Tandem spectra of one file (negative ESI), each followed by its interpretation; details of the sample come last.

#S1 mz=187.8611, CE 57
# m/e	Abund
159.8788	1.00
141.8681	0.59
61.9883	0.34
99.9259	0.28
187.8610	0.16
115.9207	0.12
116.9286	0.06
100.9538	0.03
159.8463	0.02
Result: Likely inorganic or metal-containing ion. Estimated probability 0.80. RT = 108 s

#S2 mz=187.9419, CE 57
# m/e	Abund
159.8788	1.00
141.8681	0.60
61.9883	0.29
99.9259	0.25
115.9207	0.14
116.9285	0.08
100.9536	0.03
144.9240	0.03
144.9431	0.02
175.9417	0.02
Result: Likely inorganic or metal-containing ion. Estimated probability 0.80. The spectrum may be mixed. RT = 110 s

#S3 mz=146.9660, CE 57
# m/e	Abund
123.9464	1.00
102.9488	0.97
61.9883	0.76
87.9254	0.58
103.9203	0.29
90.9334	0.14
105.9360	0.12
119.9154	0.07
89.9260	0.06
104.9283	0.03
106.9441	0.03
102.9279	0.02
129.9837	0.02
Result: Likely inorganic or metal-containing ion. Estimated probability 0.80. The spectrum may be mixed. RT = 111 s

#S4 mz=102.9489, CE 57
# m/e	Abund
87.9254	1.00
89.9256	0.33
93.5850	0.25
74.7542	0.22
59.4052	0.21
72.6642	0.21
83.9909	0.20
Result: Likely inorganic or metal-containing ion. Estimated probability 0.80. RT = 111 s

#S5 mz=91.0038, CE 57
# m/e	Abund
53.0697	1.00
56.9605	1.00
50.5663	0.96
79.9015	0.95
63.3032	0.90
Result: Best ion formula, uncertain: C2H3O4-. Much of the strong signal is not assigned to this ion. RT = 112 s

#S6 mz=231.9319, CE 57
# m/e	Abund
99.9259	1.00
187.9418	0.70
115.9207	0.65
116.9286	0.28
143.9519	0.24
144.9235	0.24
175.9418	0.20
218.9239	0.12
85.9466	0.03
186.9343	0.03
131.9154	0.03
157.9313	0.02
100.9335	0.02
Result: Likely inorganic or metal-containing ion. Estimated probability 0.80. RT = 112 s

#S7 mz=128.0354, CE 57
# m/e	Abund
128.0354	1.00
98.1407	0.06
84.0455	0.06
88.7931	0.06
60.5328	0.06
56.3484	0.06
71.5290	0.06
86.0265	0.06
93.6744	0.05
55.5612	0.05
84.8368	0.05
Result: Ion formula C5H6NO3-; adduct and structure open. RT = 114 s

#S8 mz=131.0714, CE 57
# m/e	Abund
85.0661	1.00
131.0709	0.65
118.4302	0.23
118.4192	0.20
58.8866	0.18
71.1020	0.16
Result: Ion formula C6H11O3-; adduct and structure open. A better scan would help confirm this. Estimated probability 0.98. RT = 114 s.
Peaks: 131.0709 precursor | 85.0661 C5H9O-

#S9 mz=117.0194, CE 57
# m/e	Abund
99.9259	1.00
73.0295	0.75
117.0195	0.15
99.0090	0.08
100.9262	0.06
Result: [M-H]- of C4H6O4, probably Succinic acid, O=C(O)CCC(=O)O. RT = 115 s

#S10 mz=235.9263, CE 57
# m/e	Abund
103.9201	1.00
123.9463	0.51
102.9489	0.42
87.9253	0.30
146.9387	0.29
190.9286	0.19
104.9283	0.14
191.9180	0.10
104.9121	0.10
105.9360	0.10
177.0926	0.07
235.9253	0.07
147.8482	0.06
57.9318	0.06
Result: Likely inorganic or metal-containing ion. Estimated probability 0.80. RT = 115 s

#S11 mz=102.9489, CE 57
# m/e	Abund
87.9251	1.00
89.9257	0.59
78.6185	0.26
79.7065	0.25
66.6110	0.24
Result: Likely inorganic or metal-containing ion. A better scan would help confirm this. Estimated probability 0.78. RT = 116 s

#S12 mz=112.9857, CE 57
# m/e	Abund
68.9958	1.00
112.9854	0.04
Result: Tentatively Trifluoroacetic acid, O=C(O)C(F)(F)F (C2HF3O2, [M-H]-). Likely class: Carboxylic acids and derivatives. Estimated probability 0.56. RT = 118 s.
Possible structures for C2HF3O2 [M-H]- (probability): 56% Trifluoroacetic acid, O=C(O)C(F)(F)F | 44% something else
Peaks: 112.9854 precursor | 68.9958 CF3-

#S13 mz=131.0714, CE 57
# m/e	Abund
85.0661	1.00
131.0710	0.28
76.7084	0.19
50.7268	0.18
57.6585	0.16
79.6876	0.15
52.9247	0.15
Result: Ion formula C6H11O3-; adduct and structure open. Estimated probability 1.00. RT = 119 s.
Peaks: 131.0710 precursor | 85.0661 C5H9O-

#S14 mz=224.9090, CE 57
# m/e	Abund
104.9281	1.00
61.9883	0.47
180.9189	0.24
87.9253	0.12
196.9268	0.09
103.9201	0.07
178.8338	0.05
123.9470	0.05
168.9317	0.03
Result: Likely inorganic or metal-containing ion. Estimated probability 0.80. RT = 121 s

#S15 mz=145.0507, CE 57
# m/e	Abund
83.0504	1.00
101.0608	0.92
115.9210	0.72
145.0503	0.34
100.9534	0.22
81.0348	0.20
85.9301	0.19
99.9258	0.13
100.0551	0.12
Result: Ion formula C6H9O4-; adduct and structure open. Likely class: Fatty Acyls. A better scan would help confirm this. Estimated probability 0.98. RT = 122 s.
Peaks: 145.0503 precursor | 101.0608 C5H9O2- | 83.0504 C5H7O- | 81.0348 C5H5O-

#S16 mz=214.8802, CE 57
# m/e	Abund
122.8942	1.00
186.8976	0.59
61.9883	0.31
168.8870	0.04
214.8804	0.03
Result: Likely inorganic or metal-containing ion. Estimated probability 0.80. RT = 122 s

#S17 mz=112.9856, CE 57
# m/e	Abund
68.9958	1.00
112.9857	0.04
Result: Tentatively Trifluoroacetic acid, O=C(O)C(F)(F)F (C2HF3O2, [M-H]-). Likely class: Carboxylic acids and derivatives. A better scan would help confirm this. Estimated probability 0.59. RT = 123 s.
Possible structures for C2HF3O2 [M-H]- (probability): 59% Trifluoroacetic acid, O=C(O)C(F)(F)F | 5% 2,2-difluoro-2-hydroxyacetyl fluoride, O=C(F)C(O)(F)F | 3% 3,3,4-trifluorodioxetane, FC1OOC1(F)F | 33% something else
Peaks: 112.9857 precursor | 68.9958 CF3-

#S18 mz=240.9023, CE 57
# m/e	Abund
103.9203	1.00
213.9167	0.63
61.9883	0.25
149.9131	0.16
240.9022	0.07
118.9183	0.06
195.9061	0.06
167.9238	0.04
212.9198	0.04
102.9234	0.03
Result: Likely inorganic or metal-containing ion. Estimated probability 0.80. RT = 123 s

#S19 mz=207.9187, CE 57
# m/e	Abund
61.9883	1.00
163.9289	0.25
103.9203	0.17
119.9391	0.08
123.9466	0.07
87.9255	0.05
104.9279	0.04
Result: Likely inorganic or metal-containing ion. Estimated probability 0.80. RT = 123 s

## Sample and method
Species named by the depositors: Eggerthella lenta
Mass spectrometer: Thermo Q Exactive HF hybrid Orbitrap
Sample metadata: time: 56; chromatography: HILIC; ACQUITY UPLC BEH Amide (150 x 2.1mm,1.7um); arg group: HR; strain: c; time point: TP4; sample: HR_c_TP4i_1
Data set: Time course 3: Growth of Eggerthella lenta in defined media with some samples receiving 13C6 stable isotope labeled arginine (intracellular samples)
